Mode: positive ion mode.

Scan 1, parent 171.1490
100.0757 100 C5H10NO+ (C4H9N lost)
165.8660 12
143.1462 11
130.0838 10
157.0774 10
150.1566 9
131.0717 8
135.8408 8
141.8478 8
115.1067 7
Result: Ion formula probably C9H19N2O+. (p = 0.65). Elutes at 12.4 min. Energy setting: 15.

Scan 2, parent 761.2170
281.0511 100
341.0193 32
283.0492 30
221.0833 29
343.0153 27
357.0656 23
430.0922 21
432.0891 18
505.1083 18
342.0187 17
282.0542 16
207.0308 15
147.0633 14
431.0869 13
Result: Reads as siloxane background ion. A better scan would help confirm this. (p = 0.93) The spectrum may be mixed. Elutes at 12.3 min. Energy setting: 15.

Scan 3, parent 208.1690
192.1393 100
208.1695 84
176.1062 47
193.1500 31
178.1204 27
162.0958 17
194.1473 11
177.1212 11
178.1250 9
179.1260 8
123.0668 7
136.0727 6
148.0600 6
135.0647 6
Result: Ion formula probably C13H22NO+. A better scan would help confirm this. Elutes at 12.1 min. Energy setting: 15.

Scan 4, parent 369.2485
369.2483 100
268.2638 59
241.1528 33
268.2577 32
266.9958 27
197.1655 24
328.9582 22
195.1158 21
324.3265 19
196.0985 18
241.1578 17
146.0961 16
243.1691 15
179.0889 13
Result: Fragments with one fitting formula: 146.0961 C10H12N+. Elutes at 11.8 min. Energy setting: 15.

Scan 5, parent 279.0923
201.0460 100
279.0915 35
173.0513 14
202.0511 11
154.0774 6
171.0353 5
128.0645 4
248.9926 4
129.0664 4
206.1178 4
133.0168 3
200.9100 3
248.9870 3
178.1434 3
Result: Losses from the precursor: C6H6 to 201.0460. Ranked ion formulas (unconfirmed): C10H20N2O3PS+ (score 0.12, explains 52%). Elutes at 12.5 min. Energy setting: 15.

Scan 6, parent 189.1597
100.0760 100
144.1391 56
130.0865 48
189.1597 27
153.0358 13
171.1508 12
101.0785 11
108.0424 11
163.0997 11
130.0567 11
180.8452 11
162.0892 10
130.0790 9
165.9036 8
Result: Losses from the precursor: H2O to 171.1508, CH3NO to 144.1391, C3H9N to 130.0865. Fragments with one fitting formula: 130.0865 C6H12NO2+, 100.0760 C5H10NO+. Elutes at 11.8 min. Energy setting: 15.

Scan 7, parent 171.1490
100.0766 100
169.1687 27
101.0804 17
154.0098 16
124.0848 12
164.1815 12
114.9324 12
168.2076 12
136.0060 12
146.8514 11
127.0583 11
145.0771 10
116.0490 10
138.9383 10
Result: Ion formula probably C9H19N2O+. Much of the strong signal is not assigned to this ion. Elutes at 11.9 min. Energy setting: 15.

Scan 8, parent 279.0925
201.0460 100 C12H10OP+ (C6H6 lost)
279.0942 35 C18H16OP+ (precursor)
173.0504 22
202.0493 12
129.0694 5
154.0789 4
248.9883 3
183.0343 3
234.2177 3
172.0443 3
157.0196 3
203.0529 3
171.0394 2
133.0194 2
Result: Ion formula probably C18H16OP+. The call may need more than this one scan. (p = 0.57). Elutes at 11.9 min. Energy setting: 15.
Chance of each structure for C18H15OP [M+H]+: Triphenylphosphine oxide, O=P(c1ccccc1)(c1ccccc1)c1ccccc1 (0.40) | not listed (0.60)

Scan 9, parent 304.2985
212.2375 100 C14H30N+ (C7H8 lost)
304.2990 64 C21H38N+ (precursor)
213.2423 34
262.1794 19
277.0664 11
199.0753 10
230.1563 8
267.0024 8
205.1174 8
121.0759 7
189.0176 7
176.1027 6
127.0043 6
134.0586 6
Result: [M]+ of C21H38N; a weak lead is Benzododecinium, CCCCCCCCCCCC[N+](C)(C)Cc1ccccc1 or something close to it. A better scan would help confirm this. (p = 0.52). Elutes at 12.7 min. Energy setting: 15.
Chance of each structure for C21H38N [M]+: Benzododecinium, CCCCCCCCCCCC[N+](C)(C)Cc1ccccc1 (0.52) | not listed (0.48)

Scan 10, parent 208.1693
208.1700 100 C13H22NO+ (precursor)
192.1386 81 C12H18NO+ (CH4 lost)
193.1455 46 C12H19NO+•
178.1219 42 C11H16NO+ (C2H6 lost)
176.1072 33
162.0930 16
193.1404 16
162.0880 8
151.1007 8
177.1120 6
148.0775 6
123.0685 6
149.0827 6
107.0728 5
Result: Ion formula probably C13H22NO+. A better scan would help confirm this. (p = 0.79). Elutes at 11.9 min. Energy setting: 15.

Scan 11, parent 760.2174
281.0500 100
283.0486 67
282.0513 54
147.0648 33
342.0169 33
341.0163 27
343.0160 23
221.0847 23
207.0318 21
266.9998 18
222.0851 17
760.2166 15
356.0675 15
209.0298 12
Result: Reads as siloxane background ion. (p = 0.95) The spectrum may be mixed. Elutes at 12.6 min. Energy setting: 15.

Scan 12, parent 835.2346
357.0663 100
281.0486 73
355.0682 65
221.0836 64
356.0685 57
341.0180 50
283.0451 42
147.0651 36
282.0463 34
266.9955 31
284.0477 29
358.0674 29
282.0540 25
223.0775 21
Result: Fragments with one fitting formula: 147.0651 C6H11O4+. The spectrum may be mixed. Elutes at 11.8 min. Energy setting: 15.

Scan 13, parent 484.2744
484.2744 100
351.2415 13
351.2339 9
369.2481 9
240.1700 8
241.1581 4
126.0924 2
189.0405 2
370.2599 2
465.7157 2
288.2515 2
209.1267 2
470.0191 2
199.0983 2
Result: Unknown. Elutes at 12.2 min. Energy setting: 15.

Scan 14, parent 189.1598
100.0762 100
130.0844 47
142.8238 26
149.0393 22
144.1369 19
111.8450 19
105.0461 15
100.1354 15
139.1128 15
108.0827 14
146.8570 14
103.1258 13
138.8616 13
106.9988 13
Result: Unknown. Elutes at 12.4 min. Energy setting: 15.

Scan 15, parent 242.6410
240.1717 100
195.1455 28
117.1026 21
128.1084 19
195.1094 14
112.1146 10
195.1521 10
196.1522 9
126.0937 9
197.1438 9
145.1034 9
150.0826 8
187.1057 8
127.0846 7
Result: Unknown. Elutes at 12.2 min. Energy setting: 15.

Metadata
Mass spectrometer: Waters SYNAPT G2-S
